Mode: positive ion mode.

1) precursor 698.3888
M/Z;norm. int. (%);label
70.065;100;C4H8N+
98.060;40;C5H8NO+
116.070;14;C5H10NO2+
126.055;66;C6H8NO2+
167.118;13;C9H15N2O+
195.113;41;C10H15N2O2+
213.123;78;C10H17N2O3+
310.176;59;C15H24N3O4+
407.228;18;C20H31N4O5+
504.282;19;C25H38N5O6+
Result: Tentatively O=C(O)C1CCCN1C(=O)C1CCCN1C(=O)C1CCCN1C(=O)C1CCCN1C(=O)C1CCCN1C(=O)C1CCCN1C(=O)C1CCCN1 or a related isomer (C35H51N7O8, [M+H]+). Likely class: Carboxylic acids and derivatives. Estimated probability 0.52. RT 2.1 min.
Candidates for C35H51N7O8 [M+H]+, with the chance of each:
  O=C(O)C1CCCN1C(=O)C1CCCN1C(=O)C1CCCN1C(=O)C1CCCN1C(=O)C1CCCN1C(=O)C1CCCN1C(=O)C1CCCN1, p=0.42
  none of these, p=0.58

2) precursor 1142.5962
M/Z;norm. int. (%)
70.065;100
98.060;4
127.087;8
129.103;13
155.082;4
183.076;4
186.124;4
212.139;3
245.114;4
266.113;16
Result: Fragments with one fitting formula: 129.103 C6H13N2O+, 127.087 C6H11N2O+, 70.065 C4H8N+. RT 2.0 min.

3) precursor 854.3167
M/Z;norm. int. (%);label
84.045;56;C4H6NO+
88.039;47;C3H6NO2+
101.071;37;C4H9N2O+
166.086;59;C9H12NO2+
173.056;87;C6H9N2O4+
230.077;52;C8H12N3O5+
231.113;34;C13H15N2O2+
276.134;100;C14H18N3O3+
277.118;65;C14H17N2O4+
294.145;34;C14H20N3O4+
Result: Ion formula probably C34H48N9O17+. Estimated probability 0.80. RT 2.1 min.

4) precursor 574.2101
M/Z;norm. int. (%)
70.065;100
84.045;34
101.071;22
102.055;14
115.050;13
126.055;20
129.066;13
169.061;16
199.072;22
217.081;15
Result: Ranked ion formulas (unconfirmed): C21H32N7O12+ (100% of fragment height). Fragments with one fitting formula: 169.061 C7H9N2O3+, 129.066 C5H9N2O2+, 126.055 C6H8NO2+, 115.050 C4H7N2O2+, 102.055 C4H8NO2+, 101.071 C4H9N2O+, 84.045 C4H6NO+, 70.065 C4H8N+. RT 1.9 min.

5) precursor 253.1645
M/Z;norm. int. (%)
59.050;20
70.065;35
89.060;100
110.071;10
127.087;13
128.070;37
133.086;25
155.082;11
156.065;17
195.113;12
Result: Fragments with one fitting formula: 155.082 C7H11N2O2+, 133.086 C6H13O3+, 128.070 C6H10NO2+, 127.087 C6H11N2O+, 110.071 C5H8N3+, 89.060 C4H9O2+, 70.065 C4H8N+, 59.050 C3H7O+. RT 1.9 min.

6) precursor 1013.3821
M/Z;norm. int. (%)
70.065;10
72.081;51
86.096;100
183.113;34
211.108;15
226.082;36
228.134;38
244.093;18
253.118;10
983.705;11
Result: Fragments with one fitting formula: 86.096 C5H12N+, 72.081 C4H10N+, 70.065 C4H8N+. RT 2.0 min.

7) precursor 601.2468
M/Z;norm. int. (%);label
70.029;14;C3H4NO+
70.065;30;C4H8N+
86.097;100;C5H12N+
87.055;10;C3H7N2O+
126.055;16;C6H8NO2+
213.123;18;C10H17N2O3+
228.135;10;C10H18N3O3+
245.077;18;C9H13N2O6+
262.103;11;C9H16N3O6+
310.176;10;C15H24N3O4+
Result: Ion C24H37N6O12+, likely [M+H]+ of C24H36N6O12; structure open. Estimated probability 0.87. RT 2.0 min.
Candidates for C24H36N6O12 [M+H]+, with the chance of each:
  CC(C)CC(NC(=O)C(CC(=O)O)NC(=O)C1CCC(=O)N1)C(=O)NC(CC(N)=O)C(=O)NC(CCC(=O)O)C(=O)O (in silico), p=0.16
  none of these, p=0.84

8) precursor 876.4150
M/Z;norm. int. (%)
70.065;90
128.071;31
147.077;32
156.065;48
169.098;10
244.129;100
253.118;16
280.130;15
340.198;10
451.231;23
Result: Fragments with one fitting formula: 169.098 C8H13N2O2+, 156.065 C7H10NO3+, 147.077 C5H11N2O3+, 128.071 C6H10NO2+, 70.065 C4H8N+. RT 2.0 min.

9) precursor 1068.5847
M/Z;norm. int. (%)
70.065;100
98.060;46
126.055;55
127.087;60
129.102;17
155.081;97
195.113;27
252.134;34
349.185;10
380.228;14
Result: Fragments with one fitting formula: 155.081 C7H11N2O2+, 129.102 C6H13N2O+, 127.087 C6H11N2O+, 126.055 C6H8NO2+, 98.060 C5H8NO+, 70.065 C4H8N+. RT 1.9 min.

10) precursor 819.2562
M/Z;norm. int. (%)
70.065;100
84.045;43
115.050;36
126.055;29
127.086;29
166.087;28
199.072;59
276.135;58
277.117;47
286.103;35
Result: Fragments with one fitting formula: 166.087 C9H12NO2+, 127.086 C6H11N2O+, 126.055 C6H8NO2+, 115.050 C4H7N2O2+, 84.045 C4H6NO+, 70.065 C4H8N+. RT 2.0 min.

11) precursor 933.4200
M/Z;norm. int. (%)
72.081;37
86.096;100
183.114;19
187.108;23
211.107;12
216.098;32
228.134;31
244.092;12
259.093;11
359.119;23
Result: Fragments with one fitting formula: 86.096 C5H12N+, 72.081 C4H10N+. RT 1.9 min.

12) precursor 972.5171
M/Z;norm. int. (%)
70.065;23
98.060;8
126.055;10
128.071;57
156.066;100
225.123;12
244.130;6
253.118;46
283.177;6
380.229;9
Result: Fragments with one fitting formula: 156.066 C7H10NO3+, 128.071 C6H10NO2+, 126.055 C6H8NO2+, 98.060 C5H8NO+, 70.065 C4H8N+. RT 2.2 min.

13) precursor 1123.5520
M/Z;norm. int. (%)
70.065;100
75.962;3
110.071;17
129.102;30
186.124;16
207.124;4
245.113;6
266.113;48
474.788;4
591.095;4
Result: Fragments with one fitting formula: 129.102 C6H13N2O+, 110.071 C5H8N3+, 70.065 C4H8N+. RT 2.0 min.

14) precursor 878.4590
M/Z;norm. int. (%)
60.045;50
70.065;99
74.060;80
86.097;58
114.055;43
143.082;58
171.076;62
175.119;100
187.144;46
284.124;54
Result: Fragments with one fitting formula: 171.076 C7H11N2O3+, 143.082 C6H11N2O2+, 114.055 C5H8NO2+, 86.097 C5H12N+, 74.060 C3H8NO+, 70.065 C4H8N+, 60.045 C2H6NO+. RT 2.1 min.

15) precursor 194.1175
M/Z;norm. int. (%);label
58.066;19;C3H8N+
70.065;5;C4H8N+
89.060;2;
107.049;2;
110.071;2;
135.044;67;C8H7O2+ (C3H9N lost)
138.067;1;
194.118;100;C11H16NO2+ precursor
Result: [M]+ of C11H16NO2; best candidate, uncertain: (4-carboxyphenyl)methyl-trimethylazanium, C[N+](C)(C)Cc1ccc(C(=O)O)cc1. Estimated probability 0.57. RT 1.9 min.
Candidates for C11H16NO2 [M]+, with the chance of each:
  (4-carboxyphenyl)methyl-trimethylazanium, C[N+](C)(C)Cc1ccc(C(=O)O)cc1, p=0.57
  (3-carboxyphenyl)methyl-trimethylazanium, C[N+](C)(C)Cc1cccc(C(=O)O)c1, p=0.06
  none of these, p=0.37

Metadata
Sample origin: Homo sapiens
Mass spectrometer: Q Exactive
Time: waking
Extract: 80% methanol
Material: saliva
Project: SEED - Saliva Dataset
